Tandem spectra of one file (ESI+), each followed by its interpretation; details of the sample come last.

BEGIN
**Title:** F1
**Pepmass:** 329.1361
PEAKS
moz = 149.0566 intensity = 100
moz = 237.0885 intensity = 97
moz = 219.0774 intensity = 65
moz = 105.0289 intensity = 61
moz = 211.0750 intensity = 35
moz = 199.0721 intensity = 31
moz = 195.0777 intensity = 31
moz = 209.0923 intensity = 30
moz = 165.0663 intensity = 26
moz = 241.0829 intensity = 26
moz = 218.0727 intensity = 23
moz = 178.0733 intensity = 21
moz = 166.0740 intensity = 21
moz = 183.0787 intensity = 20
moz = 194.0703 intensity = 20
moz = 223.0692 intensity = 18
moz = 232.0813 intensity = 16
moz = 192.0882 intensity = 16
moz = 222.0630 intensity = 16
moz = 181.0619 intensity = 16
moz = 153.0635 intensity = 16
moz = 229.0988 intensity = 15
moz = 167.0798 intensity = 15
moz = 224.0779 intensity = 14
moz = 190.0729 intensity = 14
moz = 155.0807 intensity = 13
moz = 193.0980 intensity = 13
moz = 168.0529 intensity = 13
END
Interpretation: Precursor loses C6H10O4 to 183.0787. RT = 3.9 min

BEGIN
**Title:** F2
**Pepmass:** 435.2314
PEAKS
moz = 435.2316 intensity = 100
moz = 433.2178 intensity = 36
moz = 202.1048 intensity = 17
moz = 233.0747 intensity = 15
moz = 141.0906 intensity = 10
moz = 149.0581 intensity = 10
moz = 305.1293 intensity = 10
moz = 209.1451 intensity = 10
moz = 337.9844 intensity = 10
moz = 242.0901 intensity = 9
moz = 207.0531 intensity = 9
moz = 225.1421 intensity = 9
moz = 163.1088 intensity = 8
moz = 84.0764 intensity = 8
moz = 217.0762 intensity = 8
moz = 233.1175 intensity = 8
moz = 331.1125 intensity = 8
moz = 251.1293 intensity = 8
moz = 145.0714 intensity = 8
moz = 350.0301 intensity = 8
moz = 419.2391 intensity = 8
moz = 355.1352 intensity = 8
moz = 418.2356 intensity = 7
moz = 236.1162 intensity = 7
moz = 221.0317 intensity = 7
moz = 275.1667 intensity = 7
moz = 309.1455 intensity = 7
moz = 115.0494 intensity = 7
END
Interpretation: Low-mass fragments fit 141.0906 C8H13O2+, 115.0494 C4H7N2O2+. RT = 4.4 min

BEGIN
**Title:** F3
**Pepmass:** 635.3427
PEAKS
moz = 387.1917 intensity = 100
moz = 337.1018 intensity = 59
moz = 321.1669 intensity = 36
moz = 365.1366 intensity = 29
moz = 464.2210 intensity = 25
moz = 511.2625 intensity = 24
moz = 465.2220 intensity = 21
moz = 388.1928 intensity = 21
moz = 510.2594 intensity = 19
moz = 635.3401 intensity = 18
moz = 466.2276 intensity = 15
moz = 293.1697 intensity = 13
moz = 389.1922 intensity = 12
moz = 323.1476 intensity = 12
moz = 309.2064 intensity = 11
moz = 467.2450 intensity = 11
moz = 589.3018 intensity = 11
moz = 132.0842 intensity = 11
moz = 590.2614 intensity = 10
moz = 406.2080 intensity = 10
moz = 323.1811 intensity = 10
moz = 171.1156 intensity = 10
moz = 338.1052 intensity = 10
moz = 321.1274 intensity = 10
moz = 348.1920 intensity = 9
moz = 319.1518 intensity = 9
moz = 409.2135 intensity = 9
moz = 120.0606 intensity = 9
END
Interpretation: Precursor loses C2H6O to 589.3018. Low-mass fragments fit 171.1156 C13H15+. RT = 4.6 min

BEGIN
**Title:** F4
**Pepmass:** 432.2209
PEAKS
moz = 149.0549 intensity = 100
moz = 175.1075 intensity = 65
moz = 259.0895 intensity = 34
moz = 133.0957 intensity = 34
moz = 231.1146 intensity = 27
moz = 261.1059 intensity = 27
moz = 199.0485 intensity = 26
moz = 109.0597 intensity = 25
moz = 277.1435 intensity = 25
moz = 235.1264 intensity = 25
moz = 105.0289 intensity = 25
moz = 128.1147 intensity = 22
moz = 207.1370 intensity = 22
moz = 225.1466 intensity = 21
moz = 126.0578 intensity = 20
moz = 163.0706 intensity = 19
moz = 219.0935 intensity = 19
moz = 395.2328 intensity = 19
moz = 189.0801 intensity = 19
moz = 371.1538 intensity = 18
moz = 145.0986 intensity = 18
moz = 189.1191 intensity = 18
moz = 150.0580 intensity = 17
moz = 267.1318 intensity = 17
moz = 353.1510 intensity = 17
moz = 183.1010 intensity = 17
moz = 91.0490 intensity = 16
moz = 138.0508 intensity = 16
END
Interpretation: Tentative composition C20H34NO9+. Another ion of the same compound would help confirm this. Much of the strong signal is not assigned to this ion. RT = 5.1 min

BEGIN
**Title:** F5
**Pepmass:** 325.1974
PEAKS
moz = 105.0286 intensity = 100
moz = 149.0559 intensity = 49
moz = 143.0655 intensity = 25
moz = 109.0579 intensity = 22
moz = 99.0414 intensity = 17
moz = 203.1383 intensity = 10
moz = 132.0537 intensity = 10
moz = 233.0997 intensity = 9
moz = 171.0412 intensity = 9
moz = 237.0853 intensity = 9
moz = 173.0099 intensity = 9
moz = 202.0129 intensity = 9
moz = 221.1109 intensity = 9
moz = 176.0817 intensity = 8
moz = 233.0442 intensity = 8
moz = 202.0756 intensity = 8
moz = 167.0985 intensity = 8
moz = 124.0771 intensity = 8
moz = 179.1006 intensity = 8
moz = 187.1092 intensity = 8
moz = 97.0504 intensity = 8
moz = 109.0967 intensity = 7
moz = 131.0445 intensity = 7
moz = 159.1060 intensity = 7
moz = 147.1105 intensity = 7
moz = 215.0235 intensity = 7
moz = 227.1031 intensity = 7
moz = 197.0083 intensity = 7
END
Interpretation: Low-mass fragments fit 97.0504 C3H5N4+. RT = 5.1 min

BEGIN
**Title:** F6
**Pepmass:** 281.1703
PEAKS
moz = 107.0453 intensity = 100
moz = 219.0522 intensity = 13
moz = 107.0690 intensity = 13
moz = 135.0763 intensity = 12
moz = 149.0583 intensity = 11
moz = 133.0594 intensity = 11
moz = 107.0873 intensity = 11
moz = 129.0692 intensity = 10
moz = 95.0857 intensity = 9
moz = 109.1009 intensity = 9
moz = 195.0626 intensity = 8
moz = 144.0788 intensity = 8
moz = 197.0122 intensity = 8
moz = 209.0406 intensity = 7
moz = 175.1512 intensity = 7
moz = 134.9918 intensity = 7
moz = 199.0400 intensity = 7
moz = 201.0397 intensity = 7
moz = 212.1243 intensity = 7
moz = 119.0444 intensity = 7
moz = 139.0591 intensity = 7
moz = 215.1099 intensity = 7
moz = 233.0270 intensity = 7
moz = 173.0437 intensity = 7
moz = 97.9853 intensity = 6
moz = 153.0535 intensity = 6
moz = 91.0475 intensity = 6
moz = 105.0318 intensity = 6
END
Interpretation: Formula candidates: C11H25N2O6+ (score 0.11, explains 42%). Low-mass fragments fit 109.1009 C8H13+, 95.0857 C7H11+. RT = 5.3 min

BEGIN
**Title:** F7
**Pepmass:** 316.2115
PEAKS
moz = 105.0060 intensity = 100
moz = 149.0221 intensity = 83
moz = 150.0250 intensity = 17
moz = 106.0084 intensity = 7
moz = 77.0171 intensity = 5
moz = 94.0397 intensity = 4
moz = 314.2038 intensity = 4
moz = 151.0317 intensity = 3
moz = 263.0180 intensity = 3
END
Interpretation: Tentative composition C16H30NO5+. Confidence 0.69. RT = 6.0 min.
Peak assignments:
- 149.0221: C8H5O3+

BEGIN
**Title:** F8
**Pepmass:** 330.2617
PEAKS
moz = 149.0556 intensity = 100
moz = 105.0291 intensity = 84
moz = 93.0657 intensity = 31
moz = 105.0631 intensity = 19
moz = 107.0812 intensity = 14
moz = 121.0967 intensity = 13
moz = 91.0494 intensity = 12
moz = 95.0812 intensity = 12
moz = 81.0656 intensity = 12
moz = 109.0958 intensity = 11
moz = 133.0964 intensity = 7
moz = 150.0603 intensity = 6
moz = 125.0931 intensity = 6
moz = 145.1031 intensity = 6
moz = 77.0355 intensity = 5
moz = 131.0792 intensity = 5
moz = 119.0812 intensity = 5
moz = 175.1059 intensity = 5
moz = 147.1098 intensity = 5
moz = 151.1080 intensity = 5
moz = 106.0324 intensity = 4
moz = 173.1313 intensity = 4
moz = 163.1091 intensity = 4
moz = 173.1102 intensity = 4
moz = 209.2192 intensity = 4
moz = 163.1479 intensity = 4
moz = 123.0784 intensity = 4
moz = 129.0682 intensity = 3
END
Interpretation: Ion formula C18H36NO4+; adduct and structure open. This scan alone may not settle the call. Much of the strong signal is not assigned to this ion. RT = 6.1 min

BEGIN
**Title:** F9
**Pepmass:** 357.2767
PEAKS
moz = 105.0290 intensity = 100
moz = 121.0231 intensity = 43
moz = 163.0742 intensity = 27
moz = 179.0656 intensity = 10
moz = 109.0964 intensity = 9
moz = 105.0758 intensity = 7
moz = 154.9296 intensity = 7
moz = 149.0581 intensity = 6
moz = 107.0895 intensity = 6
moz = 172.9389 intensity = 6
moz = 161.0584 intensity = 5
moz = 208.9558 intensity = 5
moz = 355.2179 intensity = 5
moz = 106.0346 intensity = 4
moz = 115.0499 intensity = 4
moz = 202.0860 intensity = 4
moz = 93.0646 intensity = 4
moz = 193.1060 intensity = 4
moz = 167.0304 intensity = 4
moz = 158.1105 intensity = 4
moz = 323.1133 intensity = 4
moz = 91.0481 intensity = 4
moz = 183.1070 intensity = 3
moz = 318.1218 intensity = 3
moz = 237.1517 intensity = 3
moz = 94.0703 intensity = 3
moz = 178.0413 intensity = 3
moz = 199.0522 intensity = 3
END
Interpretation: Tentative composition C24H37O2+. This scan alone may not settle the call. Much of the strong signal is not assigned to this ion. RT = 6.3 min

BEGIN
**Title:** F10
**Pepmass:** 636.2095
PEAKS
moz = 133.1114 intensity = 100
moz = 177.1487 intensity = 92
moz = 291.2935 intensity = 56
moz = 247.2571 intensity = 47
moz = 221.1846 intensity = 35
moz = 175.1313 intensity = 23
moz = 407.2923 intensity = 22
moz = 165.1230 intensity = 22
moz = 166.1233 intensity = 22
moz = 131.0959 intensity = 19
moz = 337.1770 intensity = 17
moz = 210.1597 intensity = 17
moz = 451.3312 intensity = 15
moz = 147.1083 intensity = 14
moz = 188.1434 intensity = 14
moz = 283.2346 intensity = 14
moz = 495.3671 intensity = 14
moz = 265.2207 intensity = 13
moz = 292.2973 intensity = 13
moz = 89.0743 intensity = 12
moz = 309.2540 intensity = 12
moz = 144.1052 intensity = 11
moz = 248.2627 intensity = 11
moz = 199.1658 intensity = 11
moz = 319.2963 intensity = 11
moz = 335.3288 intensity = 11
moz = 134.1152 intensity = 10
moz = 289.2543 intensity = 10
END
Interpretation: Low-mass fragments fit 165.1230 C6H17N2O3+. RT = 6.8 min

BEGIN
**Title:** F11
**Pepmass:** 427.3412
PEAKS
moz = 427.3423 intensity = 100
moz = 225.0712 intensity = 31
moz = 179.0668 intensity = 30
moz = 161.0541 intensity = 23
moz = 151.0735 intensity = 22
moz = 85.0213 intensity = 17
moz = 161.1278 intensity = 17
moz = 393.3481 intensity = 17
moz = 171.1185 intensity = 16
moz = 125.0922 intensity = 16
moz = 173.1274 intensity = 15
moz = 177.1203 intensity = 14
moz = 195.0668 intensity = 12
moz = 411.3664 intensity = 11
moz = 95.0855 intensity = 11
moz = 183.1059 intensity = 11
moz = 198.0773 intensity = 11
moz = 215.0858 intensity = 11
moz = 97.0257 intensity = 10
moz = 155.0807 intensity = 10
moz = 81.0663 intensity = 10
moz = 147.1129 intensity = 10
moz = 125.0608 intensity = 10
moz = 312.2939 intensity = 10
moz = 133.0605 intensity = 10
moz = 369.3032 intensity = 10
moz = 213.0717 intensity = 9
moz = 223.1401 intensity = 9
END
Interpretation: Low-mass fragments fit 95.0855 C7H11+. RT = 8.2 min

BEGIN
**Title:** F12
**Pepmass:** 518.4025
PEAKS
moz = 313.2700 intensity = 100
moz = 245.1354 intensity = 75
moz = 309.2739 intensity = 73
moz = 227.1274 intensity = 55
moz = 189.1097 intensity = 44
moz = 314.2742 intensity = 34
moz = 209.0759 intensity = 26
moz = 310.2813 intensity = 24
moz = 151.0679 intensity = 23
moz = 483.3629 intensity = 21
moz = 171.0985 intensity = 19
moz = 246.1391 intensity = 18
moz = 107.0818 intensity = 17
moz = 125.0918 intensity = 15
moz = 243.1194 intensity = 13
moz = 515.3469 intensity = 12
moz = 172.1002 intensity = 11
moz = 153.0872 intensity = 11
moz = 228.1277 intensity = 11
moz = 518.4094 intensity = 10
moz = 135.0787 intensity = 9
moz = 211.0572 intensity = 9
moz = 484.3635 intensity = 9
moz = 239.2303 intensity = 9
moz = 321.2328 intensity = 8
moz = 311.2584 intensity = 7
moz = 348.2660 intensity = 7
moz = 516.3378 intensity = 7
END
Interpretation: Ion formula C28H56NO7+; adduct and structure open. This scan alone may not settle the call. Much of the strong signal is not assigned to this ion. RT = 9.0 min

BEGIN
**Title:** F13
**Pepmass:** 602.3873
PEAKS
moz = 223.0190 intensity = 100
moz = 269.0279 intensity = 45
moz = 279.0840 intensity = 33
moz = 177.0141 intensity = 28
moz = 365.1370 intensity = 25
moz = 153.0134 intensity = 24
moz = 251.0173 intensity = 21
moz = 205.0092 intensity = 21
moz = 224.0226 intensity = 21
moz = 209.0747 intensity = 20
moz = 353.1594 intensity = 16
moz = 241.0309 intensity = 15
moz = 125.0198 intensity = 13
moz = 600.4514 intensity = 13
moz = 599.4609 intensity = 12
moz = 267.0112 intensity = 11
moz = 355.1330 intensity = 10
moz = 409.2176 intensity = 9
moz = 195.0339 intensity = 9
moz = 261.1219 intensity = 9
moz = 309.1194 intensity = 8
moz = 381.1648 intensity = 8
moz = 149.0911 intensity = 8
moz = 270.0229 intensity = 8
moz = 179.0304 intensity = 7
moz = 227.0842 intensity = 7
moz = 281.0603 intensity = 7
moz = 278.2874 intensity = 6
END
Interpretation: Low-mass fragments fit 149.0911 C5H13N2O3+. RT = 9.1 min

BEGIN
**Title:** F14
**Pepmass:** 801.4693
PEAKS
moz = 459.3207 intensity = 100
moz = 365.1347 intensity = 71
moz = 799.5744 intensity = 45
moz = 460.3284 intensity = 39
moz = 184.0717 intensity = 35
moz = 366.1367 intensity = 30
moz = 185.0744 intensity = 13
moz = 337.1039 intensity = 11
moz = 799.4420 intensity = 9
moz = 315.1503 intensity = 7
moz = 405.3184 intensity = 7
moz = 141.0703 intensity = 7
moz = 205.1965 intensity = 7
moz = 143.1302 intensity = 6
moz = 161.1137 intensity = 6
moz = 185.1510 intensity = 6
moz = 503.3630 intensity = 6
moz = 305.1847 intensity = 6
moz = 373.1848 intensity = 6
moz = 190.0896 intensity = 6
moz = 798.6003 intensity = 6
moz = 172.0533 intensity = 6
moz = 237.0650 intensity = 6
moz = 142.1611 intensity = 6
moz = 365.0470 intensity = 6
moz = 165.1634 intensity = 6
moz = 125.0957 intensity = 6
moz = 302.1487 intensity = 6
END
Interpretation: Low-mass fragments fit 165.1634 C12H21+, 125.0957 C8H13O+. RT = 9.4 min

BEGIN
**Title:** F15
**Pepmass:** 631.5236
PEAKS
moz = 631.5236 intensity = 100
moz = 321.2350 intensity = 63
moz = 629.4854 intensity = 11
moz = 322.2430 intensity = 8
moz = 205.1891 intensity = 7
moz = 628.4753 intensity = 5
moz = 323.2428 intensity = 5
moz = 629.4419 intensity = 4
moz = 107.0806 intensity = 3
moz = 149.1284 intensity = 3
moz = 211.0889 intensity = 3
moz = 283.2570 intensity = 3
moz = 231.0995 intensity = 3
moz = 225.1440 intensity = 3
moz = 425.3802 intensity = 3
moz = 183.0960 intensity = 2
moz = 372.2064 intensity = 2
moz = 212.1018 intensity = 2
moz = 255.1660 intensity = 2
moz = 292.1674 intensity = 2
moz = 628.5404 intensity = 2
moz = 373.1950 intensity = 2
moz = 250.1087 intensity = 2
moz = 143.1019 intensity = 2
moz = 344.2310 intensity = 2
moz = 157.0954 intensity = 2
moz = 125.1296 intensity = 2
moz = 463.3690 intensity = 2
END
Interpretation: Tentative composition C38H72NaO5+. This scan alone may not settle the call. RT = 10.2 min

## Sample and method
Organism: Homo sapiens
Acquired on: maXis
Study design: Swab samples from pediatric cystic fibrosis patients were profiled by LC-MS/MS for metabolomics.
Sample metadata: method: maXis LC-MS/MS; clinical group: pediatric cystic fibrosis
Study: Pediatric CF samples
MassIVE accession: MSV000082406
